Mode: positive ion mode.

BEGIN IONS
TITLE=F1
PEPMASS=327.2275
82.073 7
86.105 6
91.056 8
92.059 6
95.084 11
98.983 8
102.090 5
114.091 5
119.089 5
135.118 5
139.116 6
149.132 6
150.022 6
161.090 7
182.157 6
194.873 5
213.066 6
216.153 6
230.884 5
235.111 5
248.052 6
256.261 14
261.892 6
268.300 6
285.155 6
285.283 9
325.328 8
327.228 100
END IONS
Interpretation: Ion formula probably C20H32NaO2+. Another ion of the same compound would help confirm this. Observed at 9.5 min.

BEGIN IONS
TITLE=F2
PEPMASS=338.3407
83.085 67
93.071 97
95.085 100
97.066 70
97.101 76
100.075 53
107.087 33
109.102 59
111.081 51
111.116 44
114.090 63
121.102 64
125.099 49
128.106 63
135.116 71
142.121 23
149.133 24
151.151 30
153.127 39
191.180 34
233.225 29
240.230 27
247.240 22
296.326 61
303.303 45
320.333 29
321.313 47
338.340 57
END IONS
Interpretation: C22H44NO+; most likely C22H43NO as [M+H]+. No structure assigned. Class: Fatty Acyls. (p = 0.95). Observed at 9.6 min.
Peak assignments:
  338.340 precursor
  321.313 C22H41O+ (NH3 lost)
  320.333 C22H42N+ (H2O lost)
  303.303 C22H39+ (H2O + NH3 lost)
  240.230 C15H30NO+ (C7H14 lost)
  153.127 C10H17O+ (C12H27N lost)
  149.133 C11H17+ (C11H27NO lost)
  142.121 C8H16NO+ (C14H28 lost)
  135.116 C10H15+
  128.106 C7H14NO+
  121.102 C9H13+
  114.090 C6H12NO+
  111.116 C8H15+
  111.081 C7H11O+
  109.102 C8H13+
  107.087 C8H11+
  100.075 C5H10NO+
  97.101 C7H13+
  97.066 C6H9O+
  95.085 C7H11+
  93.071 C7H9+
  83.085 C6H11+

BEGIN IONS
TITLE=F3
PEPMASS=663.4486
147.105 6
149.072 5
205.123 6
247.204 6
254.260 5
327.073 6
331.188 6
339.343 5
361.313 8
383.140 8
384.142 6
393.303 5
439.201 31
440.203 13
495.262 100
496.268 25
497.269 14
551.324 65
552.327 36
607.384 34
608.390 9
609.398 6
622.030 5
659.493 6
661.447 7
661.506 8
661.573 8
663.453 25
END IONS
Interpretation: Likely Tris(2,4-di-tert-butylphenyl)phosphate, CC(C)(C)c1ccc(OP(=O)(Oc2ccc(C(C)(C)C)cc2C(C)(C)C)Oc2ccc(C(C)(C)C)cc2C(C)(C)C)c(C(C)(C)C)c1 (C42H63O4P, [M+H]+). Class: Organic phosphoric acids and derivatives. (p = 0.80). Observed at 9.6 min.
Candidates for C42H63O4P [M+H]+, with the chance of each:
  Tris(2,4-di-tert-butylphenyl)phosphate, CC(C)(C)c1ccc(OP(=O)(Oc2ccc(C(C)(C)C)cc2C(C)(C)C)Oc2ccc(C(C)(C)C)cc2C(C)(C)C)c(C(C)(C)C)c1, p=80%
  other, p=20%
Peak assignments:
  663.453 precursor
  607.384 C38H56O4P+ (C4H8 lost)
  551.324 C34H48O4P+ (C8H16 lost)
  495.262 C30H40O4P+ (C12H24 lost)
  439.201 C26H32O4P+
  383.140 C22H24O4P+
  247.204 C17H27O+

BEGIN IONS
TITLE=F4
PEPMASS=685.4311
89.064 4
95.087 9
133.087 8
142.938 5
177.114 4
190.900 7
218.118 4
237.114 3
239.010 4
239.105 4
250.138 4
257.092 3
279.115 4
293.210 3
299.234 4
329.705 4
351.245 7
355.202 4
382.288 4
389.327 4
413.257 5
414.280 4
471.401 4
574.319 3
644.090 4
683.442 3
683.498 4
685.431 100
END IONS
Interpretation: Composition C42H63NaO4P+; not identified further. Another ion of the same compound would help confirm this. Observed at 9.6 min.

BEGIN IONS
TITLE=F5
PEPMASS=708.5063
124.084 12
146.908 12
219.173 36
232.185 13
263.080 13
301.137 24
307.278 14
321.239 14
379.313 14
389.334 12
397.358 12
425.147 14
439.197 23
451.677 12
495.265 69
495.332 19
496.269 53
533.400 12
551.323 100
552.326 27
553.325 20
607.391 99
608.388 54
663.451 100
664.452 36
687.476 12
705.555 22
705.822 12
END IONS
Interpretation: Neutral losses: C2H7N to 663.451. Ranked ion formulas (unconfirmed): C40H70NO9+ 0.16. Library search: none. Observed at 9.6 min.

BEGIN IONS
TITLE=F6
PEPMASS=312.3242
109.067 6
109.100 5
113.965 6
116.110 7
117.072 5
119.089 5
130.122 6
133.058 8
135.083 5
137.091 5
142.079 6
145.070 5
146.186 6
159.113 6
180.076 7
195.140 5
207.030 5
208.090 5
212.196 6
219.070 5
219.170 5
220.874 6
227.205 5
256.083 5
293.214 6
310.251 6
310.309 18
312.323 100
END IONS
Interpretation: Ion formula probably C20H42NO+. A better scan would help confirm this. Observed at 9.6 min.

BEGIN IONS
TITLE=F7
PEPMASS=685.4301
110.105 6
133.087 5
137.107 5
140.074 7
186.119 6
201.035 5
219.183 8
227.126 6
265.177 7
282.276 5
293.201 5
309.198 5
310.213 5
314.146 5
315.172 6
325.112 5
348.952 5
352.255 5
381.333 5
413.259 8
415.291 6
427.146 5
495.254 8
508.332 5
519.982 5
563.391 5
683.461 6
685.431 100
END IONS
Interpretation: Ion formula probably C42H63NaO4P+. Another ion of the same compound would help confirm this. Observed at 9.6 min.

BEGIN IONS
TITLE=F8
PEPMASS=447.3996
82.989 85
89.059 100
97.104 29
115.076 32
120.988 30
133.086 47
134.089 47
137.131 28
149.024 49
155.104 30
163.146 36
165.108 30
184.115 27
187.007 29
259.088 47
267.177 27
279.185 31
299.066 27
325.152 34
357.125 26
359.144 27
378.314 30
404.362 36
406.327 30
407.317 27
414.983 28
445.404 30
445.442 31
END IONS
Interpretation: Small ions: 89.059 C4H9O2+. Often a marker: 89.059 (polyethylene glycol unit); isomers are possible. No formula scored well. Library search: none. Observed at 9.7 min.

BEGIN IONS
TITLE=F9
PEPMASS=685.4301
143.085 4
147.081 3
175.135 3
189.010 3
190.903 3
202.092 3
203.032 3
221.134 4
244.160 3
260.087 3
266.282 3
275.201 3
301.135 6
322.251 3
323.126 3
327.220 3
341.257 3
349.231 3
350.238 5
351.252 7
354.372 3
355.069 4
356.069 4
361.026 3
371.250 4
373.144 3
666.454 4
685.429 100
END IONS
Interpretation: Ion formula probably C42H63NaO4P+. Another ion of the same compound would help confirm this. Observed at 9.7 min.

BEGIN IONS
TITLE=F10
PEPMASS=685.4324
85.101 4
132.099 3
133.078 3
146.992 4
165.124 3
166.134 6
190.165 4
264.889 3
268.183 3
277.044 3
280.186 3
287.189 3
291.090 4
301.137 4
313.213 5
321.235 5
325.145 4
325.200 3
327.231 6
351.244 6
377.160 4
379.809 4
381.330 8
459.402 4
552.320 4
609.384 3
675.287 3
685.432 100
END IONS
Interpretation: Likely Tris(2,4-di-tert-butylphenyl)phosphate, CC(C)(C)c1ccc(OP(=O)(Oc2ccc(C(C)(C)C)cc2C(C)(C)C)Oc2ccc(C(C)(C)C)cc2C(C)(C)C)c(C(C)(C)C)c1 (C42H63O4P, [M+Na]+). Another ion of the same compound would help confirm this. (p = 0.75). Observed at 9.8 min.
Peak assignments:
  685.432 precursor
  459.402 C34H51+
  165.124 C9H18NaO+
  85.101 C6H13+

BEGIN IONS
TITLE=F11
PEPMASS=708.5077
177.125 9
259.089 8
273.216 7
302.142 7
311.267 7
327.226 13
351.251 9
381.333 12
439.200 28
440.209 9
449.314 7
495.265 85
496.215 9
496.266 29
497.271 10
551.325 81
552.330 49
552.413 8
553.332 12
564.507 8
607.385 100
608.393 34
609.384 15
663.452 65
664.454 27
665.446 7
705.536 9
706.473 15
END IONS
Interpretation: Neutral losses: C2H7N to 663.452. Ranked ion formulas (unconfirmed): C40H70NO9+ 0.23. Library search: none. Observed at 9.8 min.

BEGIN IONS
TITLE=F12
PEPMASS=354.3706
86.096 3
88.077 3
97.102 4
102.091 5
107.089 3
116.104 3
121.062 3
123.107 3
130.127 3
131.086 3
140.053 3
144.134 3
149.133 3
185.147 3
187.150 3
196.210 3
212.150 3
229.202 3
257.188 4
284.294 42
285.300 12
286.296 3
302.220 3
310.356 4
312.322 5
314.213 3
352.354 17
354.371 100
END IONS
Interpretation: C23H48NO+; most likely C23H47NO as [M+H]+. No structure assigned. (p = 0.75). Observed at 9.8 min.
Candidates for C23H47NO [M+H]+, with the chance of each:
  amylamine-C18:0, CCCCCCCCCCCCCCCCCC(=O)NCCCCC, p=10%
  N-(3-methylbutyl)octadecanamide, CCCCCCCCCCCCCCCCCC(=O)NCCC(C)C, p=6%
  other, p=84%
Peak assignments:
  354.371 precursor
  284.294 C18H38NO+ (C5H10 lost)
  149.133 C11H17+
  102.091 C5H12NO+
  97.102 C7H13+
  88.077 C4H10NO+
  86.096 C5H12N+

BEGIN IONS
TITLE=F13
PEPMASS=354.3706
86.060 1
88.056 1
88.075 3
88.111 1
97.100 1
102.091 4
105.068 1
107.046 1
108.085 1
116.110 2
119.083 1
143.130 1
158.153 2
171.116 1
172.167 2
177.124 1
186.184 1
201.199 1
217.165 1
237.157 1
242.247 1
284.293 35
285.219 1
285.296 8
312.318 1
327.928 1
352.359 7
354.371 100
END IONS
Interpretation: Likely amylamine-C18:0, CCCCCCCCCCCCCCCCCC(=O)NCCCCC or a close isomer (C23H47NO, [M+H]+). Class: Fatty Acyls. (p = 0.75). Observed at 9.8 min.
Candidates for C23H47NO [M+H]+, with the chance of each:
  amylamine-C18:0, CCCCCCCCCCCCCCCCCC(=O)NCCCCC, p=25%
  N-(3-methylbutyl)octadecanamide, CCCCCCCCCCCCCCCCCC(=O)NCCC(C)C, p=12%
  other, p=63%
Peak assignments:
  354.371 precursor
  284.293 C18H38NO+ (C5H10 lost)
  158.153 C9H20NO+ (C14H28 lost)
  102.091 C5H12NO+
  88.075 C4H10NO+
  86.060 C4H8NO+

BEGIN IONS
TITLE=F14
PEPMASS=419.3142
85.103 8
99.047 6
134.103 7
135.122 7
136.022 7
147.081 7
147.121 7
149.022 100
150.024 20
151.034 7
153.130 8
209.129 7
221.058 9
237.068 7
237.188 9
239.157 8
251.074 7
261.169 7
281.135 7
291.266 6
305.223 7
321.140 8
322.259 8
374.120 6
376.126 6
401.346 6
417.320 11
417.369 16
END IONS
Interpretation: Ion formula probably C26H43O4+. A better scan would help confirm this. (p = 0.79). Observed at 9.9 min.
Peak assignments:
  291.266 C20H35O+ (C6H8O3 lost)
  237.188 C15H25O2+ (C11H18O2 lost)
  149.022 C8H5O3+
  147.081 C10H11O+
  85.103 C6H13+

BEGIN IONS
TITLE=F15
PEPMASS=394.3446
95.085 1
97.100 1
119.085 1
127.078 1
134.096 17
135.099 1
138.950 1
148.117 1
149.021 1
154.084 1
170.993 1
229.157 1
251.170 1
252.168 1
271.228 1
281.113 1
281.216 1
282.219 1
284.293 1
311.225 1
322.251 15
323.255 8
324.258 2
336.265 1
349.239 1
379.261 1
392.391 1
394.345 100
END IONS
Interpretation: [M+H]+ of C28H43N; a weak lead is DODPA, CC(C)(C)CC(C)(C)c1ccc(Nc2ccc(C(C)(C)CC(C)(C)C)cc2)cc1 or something close to it. A better scan would help confirm this. (p = 0.62). Observed at 9.9 min.
Candidates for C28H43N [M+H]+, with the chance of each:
  DODPA, CC(C)(C)CC(C)(C)c1ccc(Nc2ccc(C(C)(C)CC(C)(C)C)cc2)cc1, p=35%
  other, p=65%
Peak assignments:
  394.345 precursor
  322.251 C23H32N+ (C5H12 lost)
  134.096 C9H12N+

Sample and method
Instrument: maXis
This injection: run type: blank
Title: Cave Bacteria Metabolic Profiling
Accession: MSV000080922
